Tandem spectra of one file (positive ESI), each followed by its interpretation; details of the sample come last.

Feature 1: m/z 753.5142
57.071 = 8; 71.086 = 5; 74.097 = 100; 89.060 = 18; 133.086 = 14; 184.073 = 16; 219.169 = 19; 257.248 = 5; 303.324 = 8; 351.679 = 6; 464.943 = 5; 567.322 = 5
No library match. No confident formula. By mass alone: 89.060 C4H9O2+, 74.097 C4H12N+. Retention 9.7 min.

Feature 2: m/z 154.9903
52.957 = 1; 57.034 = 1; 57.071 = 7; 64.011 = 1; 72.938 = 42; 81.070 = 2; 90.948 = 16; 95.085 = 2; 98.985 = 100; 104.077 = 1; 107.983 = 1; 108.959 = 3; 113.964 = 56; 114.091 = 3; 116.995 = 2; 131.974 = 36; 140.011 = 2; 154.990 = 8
Reads as inorganic or metal-containing ion. (p = 0.80). Retention 9.8 min.

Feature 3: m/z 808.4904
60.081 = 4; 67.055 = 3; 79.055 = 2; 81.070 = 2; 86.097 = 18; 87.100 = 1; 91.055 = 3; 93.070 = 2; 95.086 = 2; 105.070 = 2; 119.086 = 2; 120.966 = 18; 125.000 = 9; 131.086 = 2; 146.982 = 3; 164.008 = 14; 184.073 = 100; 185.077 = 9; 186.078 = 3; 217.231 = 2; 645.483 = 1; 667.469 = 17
Ion formula probably C45H72NNaO8P+. Likely class: Glycerophospholipids. A better scan would help confirm this. (p = 0.78). Retention 10.7 min.
Annotated peaks: 86.097: C5H12N+ | 164.008: C2H8NNaO4P+

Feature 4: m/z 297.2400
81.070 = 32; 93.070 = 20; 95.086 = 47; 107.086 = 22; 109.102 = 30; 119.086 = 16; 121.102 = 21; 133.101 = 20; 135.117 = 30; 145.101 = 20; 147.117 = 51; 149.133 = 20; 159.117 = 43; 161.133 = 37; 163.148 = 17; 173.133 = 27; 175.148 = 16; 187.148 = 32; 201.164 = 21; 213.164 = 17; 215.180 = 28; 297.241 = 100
The ion is C16H34NaO3+. Another ion of the same compound would help confirm this. Retention 10.5 min.

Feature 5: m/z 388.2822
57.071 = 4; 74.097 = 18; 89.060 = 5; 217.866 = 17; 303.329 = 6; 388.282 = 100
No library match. No confident formula. By mass alone: 89.060 C4H9O2+, 74.097 C4H12N+, 57.071 C4H9+. Retention 10.0 min.

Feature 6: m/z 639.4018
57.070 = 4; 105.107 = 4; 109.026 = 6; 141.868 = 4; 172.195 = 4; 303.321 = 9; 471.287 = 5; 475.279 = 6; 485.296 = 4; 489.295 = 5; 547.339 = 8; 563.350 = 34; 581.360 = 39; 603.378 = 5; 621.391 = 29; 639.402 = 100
Ion formula probably C40H56NaO5+. Another ion of the same compound would help confirm this. Retention 10.5 min.

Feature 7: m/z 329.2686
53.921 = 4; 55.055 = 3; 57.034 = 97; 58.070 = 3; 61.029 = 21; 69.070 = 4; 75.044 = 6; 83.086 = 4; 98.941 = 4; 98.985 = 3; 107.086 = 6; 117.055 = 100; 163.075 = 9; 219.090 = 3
Ion C19H37O4+, likely [M+H]+ of C19H36O4; structure open. (p = 0.84). Retention 9.7 min.
Annotated peaks: 57.034: C3H5O+ | 61.029: C2H5O2+ | 69.070: C5H9+ | 75.044: C3H7O2+ | 107.086: C8H11+ | 117.055: C5H9O3+

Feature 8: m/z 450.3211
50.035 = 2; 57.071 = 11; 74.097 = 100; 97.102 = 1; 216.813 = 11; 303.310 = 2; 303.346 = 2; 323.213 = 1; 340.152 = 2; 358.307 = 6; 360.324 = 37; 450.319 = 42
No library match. Ranked ion formulas (unconfirmed): C26H44NO5+ 0.63. Top candidate: [M+H]+ of C26H43NO5. Under C26H44NO5+: peaks explained: 74.097 C4H12N+, 57.071 C4H9+. Retention 10.6 min.

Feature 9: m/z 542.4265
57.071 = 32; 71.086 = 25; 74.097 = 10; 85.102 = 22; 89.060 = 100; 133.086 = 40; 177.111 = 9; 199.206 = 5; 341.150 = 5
Tentatively CCCCCCCCCCCOCCOCCOCCOCCOCCOCCOCCOCCO or a related isomer (C27H56O9, [M+NH4]+). Likely class: Organooxygen compounds. (p = 0.59). Retention 10.2 min.
Annotated peaks: 57.071: C4H9+ | 71.086: C5H11+ | 85.102: C6H13+ | 89.060: C4H9O2+ | 133.086: C6H13O3+ | 199.206: C13H27O+
Candidates for C27H56O9 [M+NH4]+, with the chance of each: 0.59 CCCCCCCCCCCOCCOCCOCCOCCOCCOCCOCCOCCO | 0.41 none of these

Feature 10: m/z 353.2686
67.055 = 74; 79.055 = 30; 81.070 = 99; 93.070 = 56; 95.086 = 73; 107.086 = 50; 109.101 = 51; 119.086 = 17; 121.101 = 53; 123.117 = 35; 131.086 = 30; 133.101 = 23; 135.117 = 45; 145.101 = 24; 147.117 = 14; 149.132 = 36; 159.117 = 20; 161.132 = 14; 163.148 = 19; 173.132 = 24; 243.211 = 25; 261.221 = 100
A weak lead: MG 18:3, C21H36O4, [M+H]+. (p = 0.50). Retention 9.7 min.
Annotated peaks: 67.055: C5H7+ | 79.055: C6H7+ | 81.070: C6H9+ | 93.070: C7H9+ | 95.086: C7H11+ | 107.086: C8H11+ | 109.101: C8H13+ | 119.086: C9H11+ | 121.101: C9H13+ | 123.117: C9H15+ | 131.086: C10H11+ | 133.101: C10H13+ | 135.117: C10H15+ | 145.101: C11H13+ | 147.117: C11H15+ | 149.132: C11H17+ | 159.117: C12H15+ | 163.148: C12H19+ | 173.132: C13H17+ | 243.211: C18H27+ | 261.221: C18H29O+ (C3H8O3 lost)

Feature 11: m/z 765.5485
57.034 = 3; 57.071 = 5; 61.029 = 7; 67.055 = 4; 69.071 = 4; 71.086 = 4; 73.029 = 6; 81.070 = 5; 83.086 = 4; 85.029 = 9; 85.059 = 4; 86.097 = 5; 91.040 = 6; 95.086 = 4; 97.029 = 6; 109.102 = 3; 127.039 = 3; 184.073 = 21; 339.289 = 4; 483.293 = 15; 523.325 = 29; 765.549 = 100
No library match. No confident formula. By mass alone: 127.039 C6H7O3+, 109.102 C8H13+, 97.029 C5H5O2+, 95.086 C7H11+, 91.040 C3H7O3+, 86.097 C5H12N+, 85.029 C4H5O2+, 83.086 C6H11+, 81.070 C6H9+, 73.029 C3H5O2+, 71.086 C5H11+, 61.029 C2H5O2+. Retention 10.6 min.

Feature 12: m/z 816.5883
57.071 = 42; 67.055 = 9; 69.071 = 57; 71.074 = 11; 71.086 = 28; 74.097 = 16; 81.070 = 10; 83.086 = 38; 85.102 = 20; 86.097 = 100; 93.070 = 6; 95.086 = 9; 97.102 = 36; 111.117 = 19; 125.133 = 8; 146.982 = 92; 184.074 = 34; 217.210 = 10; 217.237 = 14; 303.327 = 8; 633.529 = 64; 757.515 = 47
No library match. No confident formula. By mass alone: 125.133 C9H17+, 111.117 C8H15+, 97.102 C7H13+, 95.086 C7H11+, 93.070 C7H9+, 86.097 C5H12N+, 85.102 C6H13+, 83.086 C6H11+, 81.070 C6H9+, 74.097 C4H12N+, 71.086 C5H11+, 69.071 C5H9+. Retention 10.6 min.

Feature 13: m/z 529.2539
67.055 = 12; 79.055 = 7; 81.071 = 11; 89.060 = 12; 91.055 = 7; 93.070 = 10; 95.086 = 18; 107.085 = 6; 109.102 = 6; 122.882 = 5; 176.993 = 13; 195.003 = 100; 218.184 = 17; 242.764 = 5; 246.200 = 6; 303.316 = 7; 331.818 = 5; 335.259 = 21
A weak lead: LPG 18:3, C24H43O9P, [M+Na]+. (p = 0.61). Retention 9.9 min.
Annotated peaks: 67.055: C5H7+ | 79.055: C6H7+ | 81.071: C6H9+ | 89.060: C4H9O2+ | 91.055: C7H7+ | 93.070: C7H9+ | 95.086: C7H11+ | 107.085: C8H11+ | 109.102: C8H13+ | 176.993: C3H7NaO5P+ | 195.003: C3H9NaO6P+ | 335.259: C21H35O3+

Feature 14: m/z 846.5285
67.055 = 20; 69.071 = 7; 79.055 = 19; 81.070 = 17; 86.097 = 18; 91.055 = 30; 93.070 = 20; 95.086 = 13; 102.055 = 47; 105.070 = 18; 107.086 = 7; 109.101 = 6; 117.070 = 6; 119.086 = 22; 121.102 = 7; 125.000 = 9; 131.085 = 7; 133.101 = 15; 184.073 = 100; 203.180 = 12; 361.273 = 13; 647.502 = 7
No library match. No confident formula. By mass alone: 133.101 C10H13+, 121.102 C9H13+, 119.086 C9H11+, 117.070 C9H9+, 109.101 C8H13+, 107.086 C8H11+, 105.070 C8H9+, 102.055 C4H8NO2+, 95.086 C7H11+, 93.070 C7H9+, 91.055 C7H7+, 86.097 C5H12N+, 81.070 C6H9+, 79.055 C6H7+, 69.071 C5H9+, 67.055 C5H7+. Retention 10.5 min.

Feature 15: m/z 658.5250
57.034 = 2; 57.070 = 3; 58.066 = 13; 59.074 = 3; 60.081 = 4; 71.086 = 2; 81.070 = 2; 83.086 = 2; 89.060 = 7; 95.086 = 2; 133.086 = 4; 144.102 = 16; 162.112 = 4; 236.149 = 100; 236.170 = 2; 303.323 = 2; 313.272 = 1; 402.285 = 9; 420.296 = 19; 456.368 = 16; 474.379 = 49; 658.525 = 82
Ion formula probably C37H72NO8+. Retention 10.7 min.
Annotated peaks: 58.066: C3H8N+ | 144.102: C7H14NO2+ | 162.112: C7H16NO3+ | 236.149: C10H22NO5+ | 402.285: C21H40NO6+ | 658.525: precursor

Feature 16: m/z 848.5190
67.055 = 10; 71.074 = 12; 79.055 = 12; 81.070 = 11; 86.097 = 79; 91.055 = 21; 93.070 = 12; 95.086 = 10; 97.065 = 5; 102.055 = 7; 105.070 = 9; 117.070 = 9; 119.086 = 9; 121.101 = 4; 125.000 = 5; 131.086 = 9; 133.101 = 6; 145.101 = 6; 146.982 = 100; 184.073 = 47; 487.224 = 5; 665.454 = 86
Ion C48H76NNaO8P+, likely [M+Na]+ of C48H76NO8P; structure open. Likely class: Glycerophospholipids. (p = 0.95). Retention 10.4 min.
Annotated peaks: 67.055: C5H7+ | 79.055: C6H7+ | 81.070: C6H9+ | 86.097: C5H12N+ | 91.055: C7H7+ | 93.070: C7H9+ | 95.086: C7H11+ | 97.065: C6H9O+ | 102.055: C4H8NO2+ | 105.070: C8H9+ | 117.070: C9H9+ | 119.086: C9H11+ | 121.101: C9H13+ | 131.086: C10H11+ | 133.101: C10H13+ | 145.101: C11H13+ | 146.982: C2H5NaO4P+ | 487.224: C25H37NaO6P+ | 665.454: C36H67NaO7P+

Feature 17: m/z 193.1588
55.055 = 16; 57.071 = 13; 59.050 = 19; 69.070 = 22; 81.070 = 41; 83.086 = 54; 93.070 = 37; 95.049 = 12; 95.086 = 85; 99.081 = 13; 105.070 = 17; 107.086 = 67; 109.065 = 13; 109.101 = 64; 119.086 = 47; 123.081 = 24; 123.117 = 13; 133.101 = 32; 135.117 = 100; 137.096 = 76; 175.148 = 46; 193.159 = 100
Ion C13H21O+, likely [M+H]+ of C13H20O; structure open. (p = 0.80). Retention 9.8 min.
Annotated peaks: 55.055: C4H7+ | 57.071: C4H9+ | 59.050: C3H7O+ | 69.070: C5H9+ | 81.070: C6H9+ | 83.086: C6H11+ | 93.070: C7H9+ | 95.049: C6H7O+ (C7H14 lost) | 95.086: C7H11+ (C6H10O lost) | 99.081: C6H11O+ (C7H10 lost) | 105.070: C8H9+ (C5H12O lost) | 107.086: C8H11+ (C5H10O lost) | 109.065: C7H9O+ (C6H12 lost) | 109.101: C8H13+ (C5H8O lost) | 119.086: C9H11+ (C4H10O lost) | 123.081: C8H11O+ (C5H10 lost) | 123.117: C9H15+ (C4H6O lost) | 133.101: C10H13+ (C3H8O lost) | 135.117: C10H15+ (C3H6O lost) | 137.096: C9H13O+ (C4H8 lost) | 175.148: C13H19+ (H2O lost) | 193.159: precursor
Candidates for C13H20O [M+H]+, with the chance of each: 0.29 beta-ionone, CC(=O)C=CC1=C(C)CCCC1(C)C | 0.04 2-methyl-3-(2,6,6-trimethylcyclohex-2-en-1-yl)prop-2-enal, CC(C=O)=CC1C(C)=CCCC1(C)C | 0.04 3a,6-dimethyl-6a-propan-2-yl-3,4-dihydro-1H-pentalen-2-one, CC1=CCC2(C)CC(=O)CC12C(C)C | 0.03 CC(C)=C1CCC2(C)CC(=O)CC12C | 0.60 none of these

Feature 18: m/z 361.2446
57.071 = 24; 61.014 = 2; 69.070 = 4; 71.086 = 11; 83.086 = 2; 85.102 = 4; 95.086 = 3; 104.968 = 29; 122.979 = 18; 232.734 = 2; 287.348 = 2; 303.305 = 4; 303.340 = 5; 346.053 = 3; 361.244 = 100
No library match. No confident formula. By mass alone: 95.086 C7H11+, 85.102 C6H13+, 83.086 C6H11+, 71.086 C5H11+, 69.070 C5H9+. Retention 10.3 min.

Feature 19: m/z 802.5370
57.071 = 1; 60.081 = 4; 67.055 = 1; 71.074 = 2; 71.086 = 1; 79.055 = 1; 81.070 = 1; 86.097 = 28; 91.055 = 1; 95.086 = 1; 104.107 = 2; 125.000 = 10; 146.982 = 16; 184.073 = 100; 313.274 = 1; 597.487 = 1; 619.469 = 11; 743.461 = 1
Ion C46H77NO8P+, likely [M+H]+ of C46H76NO8P; structure open. Likely class: Glycerophospholipids. (p = 0.84). Retention 10.7 min.
Annotated peaks: 60.081: C3H10N+ | 86.097: C5H12N+ | 125.000: C2H6O4P+ | 184.073: C5H15NO4P+

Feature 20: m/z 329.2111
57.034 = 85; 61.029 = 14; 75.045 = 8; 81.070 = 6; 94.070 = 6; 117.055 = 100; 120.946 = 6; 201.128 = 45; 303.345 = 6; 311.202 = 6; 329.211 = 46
Ion formula probably C21H29O3+. (p = 0.86). Retention 9.9 min.
Annotated peaks: 57.034: C3H5O+ | 61.029: C2H5O2+ | 75.045: C3H7O2+ | 81.070: C6H9+ | 117.055: C5H9O3+ | 201.128: C14H17O+ | 311.202: C21H27O2+ (H2O lost) | 329.211: precursor

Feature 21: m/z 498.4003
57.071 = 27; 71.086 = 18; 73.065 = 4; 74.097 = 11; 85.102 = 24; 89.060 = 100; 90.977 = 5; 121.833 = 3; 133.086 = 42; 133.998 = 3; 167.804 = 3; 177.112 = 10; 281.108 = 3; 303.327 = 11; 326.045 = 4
Tentatively CCCCCCCCCCCOCCOCCOCCOCCOCCOCCOCCO or a related isomer (C25H52O8, [M+NH4]+). Likely class: Organooxygen compounds. (p = 0.68). Retention 10.2 min.
Annotated peaks: 57.071: C4H9+ | 71.086: C5H11+ | 73.065: C4H9O+ | 85.102: C6H13+ | 89.060: C4H9O2+ | 133.086: C6H13O3+ | 177.112: C8H17O4+
Candidates for C25H52O8 [M+NH4]+, with the chance of each: 0.68 CCCCCCCCCCCOCCOCCOCCOCCOCCOCCOCCO | 0.32 none of these

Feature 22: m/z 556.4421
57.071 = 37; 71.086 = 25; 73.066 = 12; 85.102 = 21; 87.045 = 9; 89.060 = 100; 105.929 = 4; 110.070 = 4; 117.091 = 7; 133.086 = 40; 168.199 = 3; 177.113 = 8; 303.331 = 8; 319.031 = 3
Likely Octaethylene glycol monododecyl ether, CCCCCCCCCCCCOCCOCCOCCOCCOCCOCCOCCOCCO or a close isomer (C28H58O9, [M+NH4]+). Likely class: Organooxygen compounds. (p = 0.74). Retention 9.7 min.
Annotated peaks: 57.071: C4H9+ | 71.086: C5H11+ | 73.066: C4H9O+ | 85.102: C6H13+ | 87.045: C4H7O2+ | 89.060: C4H9O2+ | 117.091: C6H13O2+ | 133.086: C6H13O3+ | 177.113: C8H17O4+
Candidates for C28H58O9 [M+NH4]+, with the chance of each: 0.74 Octaethylene glycol monododecyl ether, CCCCCCCCCCCCOCCOCCOCCOCCOCCOCCOCCOCCO | 0.26 none of these

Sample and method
Sample origin: Ulva
Instrument: Q Exactive HF
Study design: Non-targeted LC-MS/MS of dissolved organic matter from kelp forest seawater (solid phase extracts) and of algal extracts from two sites. Water was sampled at benthos and mid-water positions along a series of numbered positions.
Preparation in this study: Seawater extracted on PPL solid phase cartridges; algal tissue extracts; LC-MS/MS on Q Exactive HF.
Setting: kelp forest site 2
Material: algal tissue extract
Title: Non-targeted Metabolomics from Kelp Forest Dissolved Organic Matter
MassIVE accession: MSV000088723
